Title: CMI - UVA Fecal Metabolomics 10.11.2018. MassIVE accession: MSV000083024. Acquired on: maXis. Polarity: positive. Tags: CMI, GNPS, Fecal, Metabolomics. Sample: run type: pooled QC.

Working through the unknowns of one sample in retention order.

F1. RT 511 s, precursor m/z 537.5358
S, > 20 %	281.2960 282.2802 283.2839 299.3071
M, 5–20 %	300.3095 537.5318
Ion C34H69N2O2+, likely [M+H]+ of C34H68N2O2; structure open. This scan alone may not settle the call.
Peak assignments: 537.5318 C34H69N2O2+ precursor | 299.3071 C18H39N2O+ | 282.2802 C18H36NO+ | 281.2960 C18H37N2+
Possible structures for C34H68N2O2 [M+H]+ (probability): N-[2-(hexadecanoylamino)ethyl]hexadecanamide, CCCCCCCCCCCCCCCC(=O)NCCNC(=O)CCCCCCCCCCCCCCC (22%) | 2-hexyl-N-[2-(2-hexyldecanoylamino)ethyl]decanamide, CCCCCCCCC(CCCCCC)C(=O)NCCNC(=O)C(CCCCCC)CCCCCCCC (4%) | none of these (74%)

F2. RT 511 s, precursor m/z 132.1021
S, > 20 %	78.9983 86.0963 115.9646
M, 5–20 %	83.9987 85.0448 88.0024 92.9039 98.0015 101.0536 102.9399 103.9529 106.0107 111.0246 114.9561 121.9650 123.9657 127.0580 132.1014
Ion C6H14NO2+, likely [M+H]+ of C6H13NO2; structure open. Much of the strong signal is not assigned to this ion.

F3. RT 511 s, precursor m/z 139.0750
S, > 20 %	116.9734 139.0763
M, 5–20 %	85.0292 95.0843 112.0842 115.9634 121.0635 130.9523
Ion formula C8H11O2+; adduct and structure open. This scan alone may not settle the call.
